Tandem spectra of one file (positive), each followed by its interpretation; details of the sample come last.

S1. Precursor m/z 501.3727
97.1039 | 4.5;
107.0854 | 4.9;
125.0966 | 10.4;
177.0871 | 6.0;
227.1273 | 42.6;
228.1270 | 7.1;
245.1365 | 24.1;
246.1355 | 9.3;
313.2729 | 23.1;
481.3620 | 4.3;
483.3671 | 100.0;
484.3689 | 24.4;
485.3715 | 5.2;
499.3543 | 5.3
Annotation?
Ion formula probably C28H53O7+. RT = 7.9 min.
Fragment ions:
  107.0854 C8H11+
  125.0966 C8H13O+
  227.1273 C12H19O4+
  245.1365 C12H21O5+
  313.2729 C19H37O3+
  483.3671 C28H51O6+ loss of H2O

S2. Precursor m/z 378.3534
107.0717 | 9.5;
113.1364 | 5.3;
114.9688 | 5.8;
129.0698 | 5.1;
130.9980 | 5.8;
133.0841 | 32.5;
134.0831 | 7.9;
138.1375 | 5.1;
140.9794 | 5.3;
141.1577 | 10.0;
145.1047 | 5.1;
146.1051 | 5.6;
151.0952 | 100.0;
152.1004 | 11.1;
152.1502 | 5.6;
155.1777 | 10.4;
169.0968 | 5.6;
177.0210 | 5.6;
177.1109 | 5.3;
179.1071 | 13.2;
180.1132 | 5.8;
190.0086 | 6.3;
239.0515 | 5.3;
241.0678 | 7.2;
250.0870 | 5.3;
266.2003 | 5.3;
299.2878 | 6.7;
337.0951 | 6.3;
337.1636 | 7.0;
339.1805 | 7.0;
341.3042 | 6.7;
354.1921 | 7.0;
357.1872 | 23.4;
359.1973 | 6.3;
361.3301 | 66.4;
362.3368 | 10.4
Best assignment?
Likely formula C21H44O4 ([M+NH4]+, ion C21H48NO4+). This scan alone may not settle the call. (p = 0.72). RT = 7.8 min.
Ranked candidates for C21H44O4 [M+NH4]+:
  2-[2-(2-pentadecoxyethoxy)ethoxy]ethanol, CCCCCCCCCCCCCCCOCCOCCOCCO, p=17%
  CC(C)CCCCCCCCCCCCOCCOCCOCCO (in silico), p=3%
  not listed, p=80%
Fragment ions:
  151.0952 C6H15O4+
  155.1777 C11H23+
  361.3301 C21H45O4+ loss of NH3

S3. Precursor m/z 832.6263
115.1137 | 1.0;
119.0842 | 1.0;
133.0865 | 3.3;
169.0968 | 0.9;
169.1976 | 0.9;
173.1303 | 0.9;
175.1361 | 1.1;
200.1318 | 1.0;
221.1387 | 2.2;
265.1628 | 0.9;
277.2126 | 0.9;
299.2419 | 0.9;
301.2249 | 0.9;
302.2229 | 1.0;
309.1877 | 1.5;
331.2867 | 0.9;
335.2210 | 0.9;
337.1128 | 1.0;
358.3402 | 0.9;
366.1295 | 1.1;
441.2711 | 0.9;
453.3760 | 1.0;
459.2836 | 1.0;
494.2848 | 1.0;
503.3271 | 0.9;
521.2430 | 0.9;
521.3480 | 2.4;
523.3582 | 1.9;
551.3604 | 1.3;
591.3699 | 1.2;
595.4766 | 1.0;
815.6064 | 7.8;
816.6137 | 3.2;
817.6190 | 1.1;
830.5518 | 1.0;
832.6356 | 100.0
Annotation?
[M+NH4]+ of C42H86O14; a weak lead is CCCCCCCCCCCCCCCCOCCOCCOCCOCCOCCOCCOCCOCCOCCOCCOCCOCCOCCO or something close to it. This scan alone may not settle the call. (p = 0.56). RT = 7.8 min.
Ranked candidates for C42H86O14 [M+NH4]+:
  CCCCCCCCCCCCCCCCOCCOCCOCCOCCOCCOCCOCCOCCOCCOCCOCCOCCOCCO, p=56%
  not listed, p=44%
Fragment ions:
  119.0842 C9H11+
  133.0865 C6H13O3+
  173.1303 C13H17+
  221.1387 C10H21O5+
  265.1628 C12H25O6+
  277.2126 C18H29O2+
  309.1877 C14H29O7+
  335.2210 C20H31O4+
  337.1128 C13H21O10+
  595.4766 C32H67O9+
  815.6064 C42H87O14+ loss of NH3
  832.6356 precursor

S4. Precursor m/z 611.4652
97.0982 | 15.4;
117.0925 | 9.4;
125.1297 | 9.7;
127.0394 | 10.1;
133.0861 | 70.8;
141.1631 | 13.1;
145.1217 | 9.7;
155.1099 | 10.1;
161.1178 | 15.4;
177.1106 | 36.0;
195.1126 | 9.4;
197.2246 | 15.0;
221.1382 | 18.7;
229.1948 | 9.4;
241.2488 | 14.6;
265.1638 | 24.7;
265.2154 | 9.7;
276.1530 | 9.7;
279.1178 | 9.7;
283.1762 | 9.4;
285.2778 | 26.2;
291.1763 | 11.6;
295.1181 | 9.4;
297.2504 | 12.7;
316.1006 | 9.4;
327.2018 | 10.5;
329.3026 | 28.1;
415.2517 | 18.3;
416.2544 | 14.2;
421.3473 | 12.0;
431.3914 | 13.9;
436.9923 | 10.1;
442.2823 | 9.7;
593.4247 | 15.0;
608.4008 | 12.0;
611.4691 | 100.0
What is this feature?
Ion formula probably C32H67O10+. This scan alone may not settle the call. (p = 0.69). RT = 7.3 min.
Ranked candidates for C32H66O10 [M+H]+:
  CCCCCCCCCCCCCCOCCOCCOCCOCCOCCOCCOCCOCCOCCO, p=24%
  CC(C)(C)OCCCCCCCCCCCCOCCOCCOCCOCCOCCOCCOCCOCCO, p=6%
  CCCCCCCCCCCCOCCCCOCCOCCOCCOCCOCCOCCOCCOCCO, p=3%
  not listed, p=67%
Fragment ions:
  127.0394 C6H7O3+
  133.0861 C6H13O3+
  141.1631 C10H21+
  145.1217 C8H17O2+
  161.1178 C8H17O3+
  177.1106 C8H17O4+
  197.2246 C14H29+
  221.1382 C10H21O5+
  229.1948 C17H25+
  241.2488 C16H33O+
  265.1638 C12H25O6+
  265.2154 C17H29O2+
  283.1762 C12H27O7+
  285.2778 C18H37O2+
  291.1763 C14H27O6+
  327.2018 C14H31O8+
  329.3026 C20H41O3+
  415.2517 C18H39O10+
  421.3473 C23H49O6+
  611.4691 precursor

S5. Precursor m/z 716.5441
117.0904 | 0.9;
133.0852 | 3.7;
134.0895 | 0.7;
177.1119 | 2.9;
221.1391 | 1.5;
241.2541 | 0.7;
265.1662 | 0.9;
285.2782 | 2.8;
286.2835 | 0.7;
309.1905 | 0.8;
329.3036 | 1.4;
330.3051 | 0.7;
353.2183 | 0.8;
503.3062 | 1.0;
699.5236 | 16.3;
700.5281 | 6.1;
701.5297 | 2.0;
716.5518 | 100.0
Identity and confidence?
[M+NH4]+ of C36H74O12; a weak lead is CCCCCCCCCCCCCCOCCOCCOCCOCCOCCOCCOCCOCCOCCOCCOCCO or something close to it. (p = 0.52). RT = 7.2 min.
Ranked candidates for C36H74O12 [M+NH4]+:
  CCCCCCCCCCCCCCOCCOCCOCCOCCOCCOCCOCCOCCOCCOCCOCCO, p=52%
  not listed, p=48%
Fragment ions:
  117.0904 C6H13O2+
  133.0852 C6H13O3+
  177.1119 C8H17O4+
  221.1391 C10H21O5+
  241.2541 C16H33O+
  285.2782 C18H37O2+
  309.1905 C14H29O7+
  329.3036 C20H41O3+
  503.3062 C22H47O12+
  699.5236 C36H75O12+ loss of NH3
  716.5518 precursor

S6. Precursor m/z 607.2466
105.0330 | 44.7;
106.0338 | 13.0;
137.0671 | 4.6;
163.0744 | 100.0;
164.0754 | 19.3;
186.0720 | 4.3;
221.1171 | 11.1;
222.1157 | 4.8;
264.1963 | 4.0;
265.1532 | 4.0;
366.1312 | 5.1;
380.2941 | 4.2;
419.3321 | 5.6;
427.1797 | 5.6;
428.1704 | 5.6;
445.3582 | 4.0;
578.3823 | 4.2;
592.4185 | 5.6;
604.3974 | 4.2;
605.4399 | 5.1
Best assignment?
Ion formula probably C34H39O10+. This ion alone may not settle the call. (p = 0.69). RT = 7.0 min.
Fragment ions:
  105.0330 C7H5O+
  163.0744 C10H11O2+
  221.1171 C13H17O3+

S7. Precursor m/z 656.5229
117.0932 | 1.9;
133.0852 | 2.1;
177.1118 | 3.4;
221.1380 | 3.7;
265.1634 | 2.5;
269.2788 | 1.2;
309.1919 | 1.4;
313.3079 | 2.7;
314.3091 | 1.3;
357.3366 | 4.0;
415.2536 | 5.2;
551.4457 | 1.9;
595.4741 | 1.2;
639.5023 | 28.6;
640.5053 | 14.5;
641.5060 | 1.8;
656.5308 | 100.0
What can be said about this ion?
Likely formula C34H70O10 ([M+NH4]+, ion C34H74NO10+). (p = 0.80). RT = 7.9 min.
Ranked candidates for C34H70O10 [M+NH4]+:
  CCCCCCCCCCCCCCCCOCCOCCOCCOCCOCCOCCOCCOCCOCCO, p=51%
  not listed, p=49%
Fragment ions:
  265.1634 C12H25O6+
  313.3079 C20H41O2+
  357.3366 C22H45O3+
  415.2536 C18H39O10+
  551.4457 C30H63O8+
  595.4741 C32H67O9+ loss of C2H7NO
  639.5023 C34H71O10+ loss of NH3
  656.5308 precursor

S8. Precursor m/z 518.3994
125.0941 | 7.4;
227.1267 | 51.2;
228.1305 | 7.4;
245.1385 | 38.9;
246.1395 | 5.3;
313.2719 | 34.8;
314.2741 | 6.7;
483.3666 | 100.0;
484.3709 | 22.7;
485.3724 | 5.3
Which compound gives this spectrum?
Ion formula probably C28H56NO7+. RT = 7.8 min.
Fragment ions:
  125.0941 C8H13O+
  227.1267 C12H19O4+
  245.1385 C12H21O5+
  313.2719 C19H37O3+
  483.3666 C28H51O6+ loss of H2O + NH3

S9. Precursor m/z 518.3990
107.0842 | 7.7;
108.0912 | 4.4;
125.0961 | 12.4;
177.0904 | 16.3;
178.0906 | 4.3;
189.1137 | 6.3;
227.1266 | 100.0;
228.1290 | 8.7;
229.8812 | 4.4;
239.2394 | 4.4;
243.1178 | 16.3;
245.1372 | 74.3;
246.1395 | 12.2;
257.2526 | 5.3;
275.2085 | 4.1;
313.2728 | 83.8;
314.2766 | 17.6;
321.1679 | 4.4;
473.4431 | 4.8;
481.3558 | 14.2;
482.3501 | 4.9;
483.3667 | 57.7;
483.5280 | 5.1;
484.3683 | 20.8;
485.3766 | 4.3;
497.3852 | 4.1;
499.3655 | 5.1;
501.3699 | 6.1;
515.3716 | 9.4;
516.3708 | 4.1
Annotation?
Ion formula probably C28H56NO7+. RT = 7.8 min.
Fragment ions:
  107.0842 C8H11+
  125.0961 C8H13O+
  177.0904 C11H13O2+
  227.1266 C12H19O4+
  245.1372 C12H21O5+
  313.2728 C19H37O3+
  483.3667 C28H51O6+ loss of H2O + NH3
  501.3699 C28H53O7+ loss of NH3

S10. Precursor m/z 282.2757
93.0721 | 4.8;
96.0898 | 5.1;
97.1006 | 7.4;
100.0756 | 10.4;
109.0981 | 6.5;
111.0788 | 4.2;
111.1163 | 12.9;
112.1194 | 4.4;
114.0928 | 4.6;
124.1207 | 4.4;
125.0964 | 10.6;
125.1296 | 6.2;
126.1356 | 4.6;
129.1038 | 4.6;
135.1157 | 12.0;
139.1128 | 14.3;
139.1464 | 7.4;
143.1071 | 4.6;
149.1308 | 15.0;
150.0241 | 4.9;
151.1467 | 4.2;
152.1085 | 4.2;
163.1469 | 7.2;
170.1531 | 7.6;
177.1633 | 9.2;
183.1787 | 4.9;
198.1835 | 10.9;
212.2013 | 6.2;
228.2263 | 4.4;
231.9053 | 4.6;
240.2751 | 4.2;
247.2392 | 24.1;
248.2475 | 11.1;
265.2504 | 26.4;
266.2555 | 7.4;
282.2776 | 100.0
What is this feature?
Tentatively the lipid FA 18:1 amide (C18H35NO, [M+H]+). (p = 0.65). RT = 7.2 min.
Fragment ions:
  97.1006 C7H13+
  100.0756 C5H10NO+
  111.0788 C7H11O+
  111.1163 C8H15+
  125.0964 C8H13O+
  135.1157 C10H15+
  139.1128 C9H15O+
  139.1464 C10H19+
  149.1308 C11H17+
  151.1467 C11H19+
  170.1531 C10H20NO+
  198.1835 C12H24NO+ loss of C6H12
  212.2013 C13H26NO+ loss of C5H10
  247.2392 C18H31+ loss of H2O + NH3
  265.2504 C18H33O+ loss of NH3
  282.2776 precursor

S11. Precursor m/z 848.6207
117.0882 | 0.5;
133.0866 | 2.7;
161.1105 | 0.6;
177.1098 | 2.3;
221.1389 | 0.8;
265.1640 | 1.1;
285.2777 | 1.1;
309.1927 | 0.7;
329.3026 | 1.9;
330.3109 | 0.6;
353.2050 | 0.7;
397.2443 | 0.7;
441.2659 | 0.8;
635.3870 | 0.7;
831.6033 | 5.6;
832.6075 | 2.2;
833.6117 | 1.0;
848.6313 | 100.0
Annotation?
Ion formula probably C42H90NO15+. This scan alone may not settle the call. (p = 0.75). RT = 7.2 min.
Ranked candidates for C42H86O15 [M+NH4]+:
  CCCCCCCCCCCCCCOCCOCCOCCOCCOCCOCCOCCOCCOCCOCCOCCOCCOCCOCCO, p=32%
  not listed, p=68%
Fragment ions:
  133.0866 C6H13O3+
  177.1098 C8H17O4+
  221.1389 C10H21O5+
  265.1640 C12H25O6+
  285.2777 C18H37O2+
  329.3026 C20H41O3+
  353.2050 C23H29O3+
  635.3870 C28H59O15+
  831.6033 C42H87O15+ loss of NH3
  848.6313 precursor

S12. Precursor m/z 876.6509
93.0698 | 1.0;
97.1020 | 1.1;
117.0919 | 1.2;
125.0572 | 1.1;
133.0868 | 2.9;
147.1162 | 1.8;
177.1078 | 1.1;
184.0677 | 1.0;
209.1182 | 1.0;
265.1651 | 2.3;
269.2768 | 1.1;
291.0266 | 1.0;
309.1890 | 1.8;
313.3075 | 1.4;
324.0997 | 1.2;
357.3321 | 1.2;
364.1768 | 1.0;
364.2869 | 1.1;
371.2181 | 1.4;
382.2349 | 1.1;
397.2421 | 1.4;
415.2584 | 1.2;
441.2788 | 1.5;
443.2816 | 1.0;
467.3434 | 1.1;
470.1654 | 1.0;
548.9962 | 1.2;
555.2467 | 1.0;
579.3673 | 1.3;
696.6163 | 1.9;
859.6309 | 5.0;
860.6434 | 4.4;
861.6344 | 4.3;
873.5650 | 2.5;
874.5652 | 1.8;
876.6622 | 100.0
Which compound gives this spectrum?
Ion formula probably C44H94NO15+. This scan alone may not settle the call. (p = 0.82). RT = 7.8 min.
Fragment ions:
  93.0698 C7H9+
  97.1020 C7H13+
  117.0919 C6H13O2+
  125.0572 C7H9O2+
  133.0868 C6H13O3+
  147.1162 C11H15+
  265.1651 C12H25O6+
  309.1890 C14H29O7+
  313.3075 C20H41O2+
  357.3321 C22H45O3+
  364.1768 C19H26NO6+
  364.2869 C22H38NO3+
  371.2181 C23H31O4+
  382.2349 C24H32NO3+
  397.2421 C18H37O9+
  415.2584 C29H35O2+
  696.6163 C42H82NO6+
  859.6309 C44H91O15+ loss of NH3
  876.6622 precursor

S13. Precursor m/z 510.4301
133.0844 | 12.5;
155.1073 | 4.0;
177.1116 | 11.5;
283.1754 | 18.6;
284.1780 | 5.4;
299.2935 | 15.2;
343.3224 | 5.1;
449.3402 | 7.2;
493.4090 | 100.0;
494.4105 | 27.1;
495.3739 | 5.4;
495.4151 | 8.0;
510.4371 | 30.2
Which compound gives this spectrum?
Likely formula C27H56O7 ([M+NH4]+, ion C27H60NO7+). This scan alone may not settle the call. (p = 0.77). RT = 7.7 min.
Ranked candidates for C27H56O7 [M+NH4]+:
  CCCCCCCCCCCCCCCOCCOCCOCCOCCOCCOCCO, p=44%
  not listed, p=56%
Fragment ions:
  155.1073 C9H15O2+
  283.1754 C12H27O7+
  493.4090 C27H57O7+ loss of NH3
  510.4371 precursor

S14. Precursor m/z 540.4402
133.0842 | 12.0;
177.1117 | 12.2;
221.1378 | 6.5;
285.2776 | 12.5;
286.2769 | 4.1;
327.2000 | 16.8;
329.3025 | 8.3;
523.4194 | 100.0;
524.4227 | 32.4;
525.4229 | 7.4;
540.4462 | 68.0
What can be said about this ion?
[M+NH4]+ of C28H58O8; a weak lead is CCCCCCCCCCCCCCOCCOCCOCCOCCOCCOCCOCCO or something close to it. (p = 0.65). RT = 7.3 min.
Ranked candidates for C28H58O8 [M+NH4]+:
  CCCCCCCCCCCCCCOCCOCCOCCOCCOCCOCCOCCO, p=65%
  not listed, p=35%
Fragment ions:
  285.2776 C18H37O2+
  327.2000 C14H31O8+
  523.4194 C28H59O8+ loss of NH3
  540.4462 precursor

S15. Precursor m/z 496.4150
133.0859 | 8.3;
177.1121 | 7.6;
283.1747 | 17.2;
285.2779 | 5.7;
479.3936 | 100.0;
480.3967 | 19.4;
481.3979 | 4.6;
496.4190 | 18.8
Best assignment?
[M+NH4]+ of C26H54O7; a weak lead is 3,6,9,12,15,18-Hexaoxadotriacontan-1-ol, CCCCCCCCCCCCCCOCCOCCOCCOCCOCCOCCO or something close to it. (p = 0.67). RT = 7.4 min.
Ranked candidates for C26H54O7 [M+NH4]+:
  3,6,9,12,15,18-Hexaoxadotriacontan-1-ol, CCCCCCCCCCCCCCOCCOCCOCCOCCOCCOCCO, p=67%
  not listed, p=33%
Fragment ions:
  283.1747 C12H27O7+
  479.3936 C26H55O7+ loss of NH3
  496.4190 precursor

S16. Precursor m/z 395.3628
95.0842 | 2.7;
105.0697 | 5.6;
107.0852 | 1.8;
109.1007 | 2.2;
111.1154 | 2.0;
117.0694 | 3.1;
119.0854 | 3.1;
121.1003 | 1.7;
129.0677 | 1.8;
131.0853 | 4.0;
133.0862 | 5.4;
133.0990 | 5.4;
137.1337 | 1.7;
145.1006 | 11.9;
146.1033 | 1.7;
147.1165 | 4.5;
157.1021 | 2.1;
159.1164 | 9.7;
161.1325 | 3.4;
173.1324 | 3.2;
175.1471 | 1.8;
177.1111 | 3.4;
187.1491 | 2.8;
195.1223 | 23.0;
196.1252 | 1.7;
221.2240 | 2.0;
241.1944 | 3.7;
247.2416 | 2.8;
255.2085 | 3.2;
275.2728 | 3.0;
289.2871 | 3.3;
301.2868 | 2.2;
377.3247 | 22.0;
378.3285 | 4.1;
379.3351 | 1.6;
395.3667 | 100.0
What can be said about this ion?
Ion formula probably C29H47+. This scan alone may not settle the call. (p = 0.72). RT = 7.0 min.
Ranked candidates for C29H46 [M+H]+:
  CCC(C=CC(C)C1CCC2C3CC=C4C=CCCC4(C)C3CCC12C)C(C)C, p=6%
  CCC(C=CC(C)C1CCC2C3CC=C4CC=CCC4(C)C3CCC12C)C(C)C, p=6%
  C=CC(C=CC(C)C1CCC2C3CC=C4CCCCC4(C)C3CCC12C)C(C)C, p=4%
  CC=C(CCC(C)C1CCC2C3CC=C4C=CCCC4(C)C3CCC12C)C(C)C, p=4%
  not listed, p=80%
Fragment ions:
  95.0842 C7H11+
  105.0697 C8H9+
  107.0852 C8H11+
  109.1007 C8H13+
  111.1154 C8H15+
  117.0694 C9H9+
  119.0854 C9H11+
  121.1003 C9H13+
  129.0677 C10H9+
  131.0853 C10H11+
  133.0990 C10H13+
  145.1006 C11H13+
  147.1165 C11H15+
  157.1021 C12H13+
  159.1164 C12H15+
  161.1325 C12H17+
  173.1324 C13H17+
  175.1471 C13H19+
  187.1491 C14H19+
  221.2240 C16H29+
  241.1944 C18H25+
  247.2416 C18H31+
  255.2085 C19H27+
  275.2728 C20H35+
  289.2871 C21H37+
  301.2868 C22H37+ loss of C7H10
  379.3351 C28H43+ loss of CH4
  395.3667 precursor

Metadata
Species: Homo sapiens
Mass spectrometer: maXis
Sample metadata: material: skin swab
Title: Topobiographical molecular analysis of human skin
